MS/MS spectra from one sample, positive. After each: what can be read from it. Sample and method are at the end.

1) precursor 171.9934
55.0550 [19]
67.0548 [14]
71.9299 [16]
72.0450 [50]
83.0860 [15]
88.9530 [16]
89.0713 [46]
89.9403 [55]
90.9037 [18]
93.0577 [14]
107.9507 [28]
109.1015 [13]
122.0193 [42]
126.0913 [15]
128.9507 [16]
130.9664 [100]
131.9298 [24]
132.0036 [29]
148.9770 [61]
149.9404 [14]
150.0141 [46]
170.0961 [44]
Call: Reads as inorganic or metal-containing ion. This scan alone may not settle the call. (p = 0.78). Retention 128 s.

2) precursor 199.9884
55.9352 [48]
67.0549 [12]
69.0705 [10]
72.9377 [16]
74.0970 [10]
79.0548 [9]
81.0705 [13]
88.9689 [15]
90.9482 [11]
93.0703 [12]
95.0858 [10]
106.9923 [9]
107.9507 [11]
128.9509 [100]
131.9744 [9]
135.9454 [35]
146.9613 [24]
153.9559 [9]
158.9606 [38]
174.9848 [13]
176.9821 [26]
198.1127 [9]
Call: Reads as inorganic or metal-containing ion. (p = 0.80). Retention 128 s.

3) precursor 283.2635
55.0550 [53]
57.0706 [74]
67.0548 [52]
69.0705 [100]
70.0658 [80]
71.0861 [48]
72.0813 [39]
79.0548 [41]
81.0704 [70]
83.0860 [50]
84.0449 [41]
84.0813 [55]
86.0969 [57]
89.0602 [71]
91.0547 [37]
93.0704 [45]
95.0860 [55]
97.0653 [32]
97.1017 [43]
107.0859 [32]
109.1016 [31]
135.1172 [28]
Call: Small ions: 109.1016 C8H13+, 97.1017 C7H13+, 97.0653 C6H9O+, 95.0860 C7H11+, 89.0602 C4H9O2+, 83.0860 C6H11+, 81.0704 C6H9+, 79.0548 C6H7+, 72.0813 C4H10N+, 71.0861 C5H11+, 70.0658 C4H8N+, 69.0705 C5H9+, 67.0548 C5H7+, 57.0706 C4H9+, 55.0550 C4H7+. Commonly read as 89.0602 (polyethylene glycol unit), 70.0658 (proline immonium), though other structures fit. Formula: undetermined. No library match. Retention 129 s.

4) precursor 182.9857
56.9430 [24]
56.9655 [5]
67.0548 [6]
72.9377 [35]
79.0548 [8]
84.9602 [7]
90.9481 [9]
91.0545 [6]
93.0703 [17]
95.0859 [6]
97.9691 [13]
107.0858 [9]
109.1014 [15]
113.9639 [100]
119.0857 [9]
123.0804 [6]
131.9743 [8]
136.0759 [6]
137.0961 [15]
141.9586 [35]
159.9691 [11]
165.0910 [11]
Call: Reads as iron adduct ion (FeC5H7N2O2+). (p = 0.92). Retention 129 s.

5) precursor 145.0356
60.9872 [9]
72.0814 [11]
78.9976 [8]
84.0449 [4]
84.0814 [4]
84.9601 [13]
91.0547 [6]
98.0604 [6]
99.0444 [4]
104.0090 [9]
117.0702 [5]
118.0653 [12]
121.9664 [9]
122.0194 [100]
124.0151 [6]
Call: Formula: undetermined. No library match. Retention 129 s.

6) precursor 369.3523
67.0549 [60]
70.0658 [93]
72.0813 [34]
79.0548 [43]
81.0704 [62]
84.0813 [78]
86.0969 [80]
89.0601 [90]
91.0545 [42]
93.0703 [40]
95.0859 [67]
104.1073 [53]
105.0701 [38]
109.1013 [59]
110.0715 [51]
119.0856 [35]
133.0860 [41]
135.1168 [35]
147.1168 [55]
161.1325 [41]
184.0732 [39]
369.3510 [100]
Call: Small ions: 161.1325 C12H17+, 147.1168 C11H15+, 135.1168 C10H15+, 119.0856 C9H11+, 110.0715 C5H8N3+, 109.1013 C8H13+, 105.0701 C8H9+, 104.1073 C5H14NO+, 95.0859 C7H11+, 93.0703 C7H9+, 91.0545 C7H7+, 89.0601 C4H9O2+, 86.0969 C5H12N+, 84.0813 C5H10N+, 81.0704 C6H9+, 79.0548 C6H7+, 72.0813 C4H10N+, 70.0658 C4H8N+, 67.0549 C5H7+. Commonly read as 110.0715 (histidine immonium), 104.1073 (choline), 91.0545 (benzyl or tropylium), though other structures fit. Formula: undetermined. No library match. Retention 130 s.

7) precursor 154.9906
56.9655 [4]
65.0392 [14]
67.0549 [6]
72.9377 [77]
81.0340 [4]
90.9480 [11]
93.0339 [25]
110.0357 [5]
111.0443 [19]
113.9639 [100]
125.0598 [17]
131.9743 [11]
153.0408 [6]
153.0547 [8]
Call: Reads as iron adduct ion (FeC4H7N2O+). This scan alone may not settle the call. (p = 0.92). Retention 131 s.

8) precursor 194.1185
56.9655 [15]
58.0659 [24] [C3H8N+]
59.0499 [69] [C3H7O+]
67.0549 [15] [C5H7+]
79.0548 [20] [C6H7+]
81.0340 [32] [C5H5O+]
81.0704 [19] [C6H9+]
89.0601 [11]
91.0546 [30] [C7H7+]
93.0703 [20] [C7H9+]
95.0496 [13] [C6H7O+ (loss of C5H9NO)]
105.0701 [25] [C8H9+ (loss of C3H7NO2)]
107.0494 [22] [C7H7O+ (loss of C4H9NO)]
113.9637 [18]
119.0856 [13] [C9H11+ (loss of C2H5NO2)]
120.0811 [14] [C8H10N+ (loss of C3H6O2)]
133.0648 [20] [C9H9O+ (loss of C2H7NO)]
135.0440 [86] [C8H7O2+ (loss of C3H9N)]
135.0802 [12] [C9H11O+ (loss of C2H5NO)]
165.0883 [19]
192.1016 [34]
194.1174 [100] [C11H16NO2+ (precursor)]
Call: Tentative composition C11H16NO2+. This scan alone may not settle the call. (p = 0.83). Retention 131 s.

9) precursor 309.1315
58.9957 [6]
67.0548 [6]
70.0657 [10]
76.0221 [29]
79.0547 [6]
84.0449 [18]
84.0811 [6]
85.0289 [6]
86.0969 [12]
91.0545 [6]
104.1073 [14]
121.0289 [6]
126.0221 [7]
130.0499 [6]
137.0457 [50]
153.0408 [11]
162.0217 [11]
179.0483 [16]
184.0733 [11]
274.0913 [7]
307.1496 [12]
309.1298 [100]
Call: Small ions: 130.0499 C5H8NO3+, 104.1073 C5H14NO+, 91.0545 C7H7+, 86.0969 C5H12N+, 85.0289 C4H5O2+, 84.0811 C5H10N+, 84.0449 C4H6NO+, 79.0547 C6H7+, 70.0657 C4H8N+, 67.0548 C5H7+. Commonly read as 104.1073 (choline), 84.0449 (glutamate or glutamine fragment), 70.0657 (proline immonium), though other structures fit. Formula: undetermined. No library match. Retention 131 s.

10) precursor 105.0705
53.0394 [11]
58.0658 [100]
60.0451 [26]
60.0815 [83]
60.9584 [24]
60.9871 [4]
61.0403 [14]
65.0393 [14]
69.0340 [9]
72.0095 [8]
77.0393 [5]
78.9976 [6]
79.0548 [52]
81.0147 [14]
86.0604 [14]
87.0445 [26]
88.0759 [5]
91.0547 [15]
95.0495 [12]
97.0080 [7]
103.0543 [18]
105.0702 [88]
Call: Small ions: 103.0543 C8H7+, 91.0547 C7H7+, 79.0548 C6H7+, 65.0393 C5H5+, 53.0394 C4H5+. Commonly read as 91.0547 (benzyl or tropylium), though other structures fit. Formula: undetermined. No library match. Retention 132 s.

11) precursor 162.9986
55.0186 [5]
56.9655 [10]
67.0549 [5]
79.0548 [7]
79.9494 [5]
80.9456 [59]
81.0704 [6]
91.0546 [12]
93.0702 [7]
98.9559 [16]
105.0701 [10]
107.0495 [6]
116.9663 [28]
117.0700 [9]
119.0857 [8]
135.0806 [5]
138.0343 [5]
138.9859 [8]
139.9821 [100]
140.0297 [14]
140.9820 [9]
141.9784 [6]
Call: Reads as inorganic or metal-containing ion. This scan alone may not settle the call. (p = 0.77). Retention 132 s.

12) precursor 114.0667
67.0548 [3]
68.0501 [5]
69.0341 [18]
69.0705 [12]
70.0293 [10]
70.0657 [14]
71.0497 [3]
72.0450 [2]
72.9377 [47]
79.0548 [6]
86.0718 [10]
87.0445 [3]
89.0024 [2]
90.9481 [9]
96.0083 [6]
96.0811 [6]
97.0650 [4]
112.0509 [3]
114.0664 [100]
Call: Tentative composition C4H8N3O+. This scan alone may not settle the call. Retention 132 s.

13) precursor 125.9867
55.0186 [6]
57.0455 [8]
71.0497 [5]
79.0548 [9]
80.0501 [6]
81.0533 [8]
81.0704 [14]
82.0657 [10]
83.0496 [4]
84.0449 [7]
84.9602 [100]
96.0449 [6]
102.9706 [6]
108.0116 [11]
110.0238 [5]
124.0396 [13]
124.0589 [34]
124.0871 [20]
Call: Formula: undetermined. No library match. Retention 133 s.

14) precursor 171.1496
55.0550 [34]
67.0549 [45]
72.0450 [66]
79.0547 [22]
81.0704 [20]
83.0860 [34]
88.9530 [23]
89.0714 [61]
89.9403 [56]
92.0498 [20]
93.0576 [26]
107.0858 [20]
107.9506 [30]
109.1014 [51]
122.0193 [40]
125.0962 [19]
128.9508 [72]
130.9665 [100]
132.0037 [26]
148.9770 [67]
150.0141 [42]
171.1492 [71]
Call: Tentative composition C9H19N2O+. This scan alone may not settle the call. Retention 133 s.

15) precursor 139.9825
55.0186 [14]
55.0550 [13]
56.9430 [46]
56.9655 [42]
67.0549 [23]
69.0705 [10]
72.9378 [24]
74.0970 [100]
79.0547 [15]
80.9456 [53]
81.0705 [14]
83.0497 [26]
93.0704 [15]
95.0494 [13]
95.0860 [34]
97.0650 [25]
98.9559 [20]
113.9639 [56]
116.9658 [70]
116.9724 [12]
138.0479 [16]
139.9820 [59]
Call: Reads as inorganic or metal-containing ion. (p = 0.80). Retention 134 s.

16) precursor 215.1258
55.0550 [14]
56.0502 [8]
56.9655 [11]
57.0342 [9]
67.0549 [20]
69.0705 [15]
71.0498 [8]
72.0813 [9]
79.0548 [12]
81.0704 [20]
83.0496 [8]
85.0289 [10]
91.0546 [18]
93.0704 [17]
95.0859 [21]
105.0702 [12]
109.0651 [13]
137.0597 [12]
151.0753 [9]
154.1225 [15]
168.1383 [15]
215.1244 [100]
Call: Small ions: 72.0813 C4H10N+, 56.0502 C3H6N+. Formula: undetermined. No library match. Retention 134 s.

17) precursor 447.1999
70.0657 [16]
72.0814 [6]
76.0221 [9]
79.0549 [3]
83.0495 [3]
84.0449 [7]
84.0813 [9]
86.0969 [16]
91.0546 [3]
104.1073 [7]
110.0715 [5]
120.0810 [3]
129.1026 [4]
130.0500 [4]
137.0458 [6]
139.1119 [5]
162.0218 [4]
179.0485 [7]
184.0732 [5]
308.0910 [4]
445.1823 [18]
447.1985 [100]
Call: Small ions: 130.0500 C5H8NO3+, 129.1026 C6H13N2O+, 120.0810 C8H10N+, 110.0715 C5H8N3+, 104.1073 C5H14NO+, 91.0546 C7H7+, 86.0969 C5H12N+, 84.0813 C5H10N+, 84.0449 C4H6NO+, 83.0495 C5H7O+, 79.0549 C6H7+, 72.0814 C4H10N+, 70.0657 C4H8N+. Commonly read as 120.0810 (phenylalanine immonium), 110.0715 (histidine immonium), 104.1073 (choline), though other structures fit. Formula: undetermined. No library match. Retention 134 s.

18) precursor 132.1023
69.0705 [5] [C5H9+ (loss of CH5NO2)]
71.9299 [5]
86.0969 [100] [C5H12N+ (loss of CH2O2)]
87.1002 [6]
89.9403 [6]
90.0554 [26] [C3H8NO2+ (loss of C3H6)]
91.0546 [9]
99.0037 [10]
105.0702 [16]
107.9507 [4]
122.0194 [22]
Call: Ion C6H14NO2+, likely [M+H]+ of C6H13NO2; structure open. Class: Carboxylic acids and derivatives. This scan alone may not settle the call. (p = 0.92). Retention 134 s.
Ranked candidates for C6H13NO2 [M+H]+: Leucine, CC(C)CC(N)C(=O)O, p=0.35 | Isoleucine, CCC(C)C(N)C(=O)O, p=0.12 | other, p=0.53

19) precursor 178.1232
56.9655 [37]
58.0659 [26] [C3H8N+]
67.0549 [13] [C5H7+]
76.0221 [35]
79.0548 [22] [C6H7+ (loss of C5H9NO)]
81.0704 [15] [C6H9+ (loss of C5H7NO)]
91.0547 [72] [C7H7+ (loss of C4H9NO)]
93.0702 [14] [C7H9+ (loss of C4H7NO)]
95.0496 [12] [C6H7O+ (loss of C5H9N)]
95.0860 [11] [C7H11+ (loss of C4H5NO)]
105.0702 [31] [C8H9+ (loss of C3H7NO)]
107.0495 [14] [C7H7O+ (loss of C4H9N)]
109.0650 [11] [C7H9O+ (loss of C4H7N)]
117.0701 [16] [C9H9+ (loss of C2H7NO)]
119.0493 [69] [C8H7O+ (loss of C3H9N)]
119.0856 [15] [C9H11+ (loss of C2H5NO)]
128.9509 [17]
131.0856 [13] [C10H11+ (loss of CH5NO)]
133.0649 [13] [C9H9O+ (loss of C2H7N)]
133.1013 [12] [C10H13+ (loss of CH3NO)]
164.0400 [15]
178.1225 [100] [C11H16NO+ (precursor)]
Call: Ion C11H16NO+, likely [M+H]+ of C11H15NO; structure open. This scan alone may not settle the call. (p = 0.79). Retention 135 s.

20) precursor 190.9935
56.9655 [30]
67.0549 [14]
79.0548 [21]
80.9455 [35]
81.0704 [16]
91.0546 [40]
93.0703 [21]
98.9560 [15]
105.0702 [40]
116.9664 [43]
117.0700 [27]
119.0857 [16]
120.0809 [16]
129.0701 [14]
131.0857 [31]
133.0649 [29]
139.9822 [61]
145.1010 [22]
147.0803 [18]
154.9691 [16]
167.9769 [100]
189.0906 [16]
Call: Reads as inorganic or metal-containing ion. This scan alone may not settle the call. (p = 0.78). Retention 137 s.

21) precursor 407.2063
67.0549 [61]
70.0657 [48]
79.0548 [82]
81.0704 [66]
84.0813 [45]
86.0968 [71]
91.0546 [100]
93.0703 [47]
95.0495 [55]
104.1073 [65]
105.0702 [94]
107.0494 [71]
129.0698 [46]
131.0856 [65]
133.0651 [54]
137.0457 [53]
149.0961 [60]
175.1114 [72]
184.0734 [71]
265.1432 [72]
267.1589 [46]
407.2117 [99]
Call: Small ions: 131.0856 C10H11+, 129.0698 C10H9+, 107.0494 C7H7O+, 105.0702 C8H9+, 104.1073 C5H14NO+, 95.0495 C6H7O+, 93.0703 C7H9+, 91.0546 C7H7+, 86.0968 C5H12N+, 84.0813 C5H10N+, 81.0704 C6H9+, 79.0548 C6H7+, 70.0657 C4H8N+, 67.0549 C5H7+. Commonly read as 104.1073 (choline), 91.0546 (benzyl or tropylium), 84.0813 (lysine or pipecolate immonium), though other structures fit. Formula: undetermined. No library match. Retention 138 s.

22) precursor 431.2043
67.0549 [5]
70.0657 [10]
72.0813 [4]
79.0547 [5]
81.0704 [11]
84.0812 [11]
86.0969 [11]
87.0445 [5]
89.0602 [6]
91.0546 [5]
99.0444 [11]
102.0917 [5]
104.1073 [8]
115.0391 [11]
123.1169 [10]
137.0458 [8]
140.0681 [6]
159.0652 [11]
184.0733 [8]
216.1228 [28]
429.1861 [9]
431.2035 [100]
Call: Small ions: 123.1169 C9H15+, 115.0391 C5H7O3+, 104.1073 C5H14NO+, 102.0917 C5H12NO+, 99.0444 C5H7O2+, 91.0546 C7H7+, 89.0602 C4H9O2+, 87.0445 C4H7O2+, 86.0969 C5H12N+, 84.0812 C5H10N+, 81.0704 C6H9+, 79.0547 C6H7+, 72.0813 C4H10N+, 70.0657 C4H8N+, 67.0549 C5H7+. Commonly read as 104.1073 (choline), 91.0546 (benzyl or tropylium), 89.0602 (polyethylene glycol unit), though other structures fit. Formula: undetermined. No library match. Retention 138 s.

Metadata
Organism or sample type: Mus musculus
Acquired on: Q Exactive
Sample: material: heart slices; extract: methanol-water (1:1); latitude and longitude as deposited: 35.19 N, 97.44 W; method: C8 column, positive mode, Q Exactive
Project: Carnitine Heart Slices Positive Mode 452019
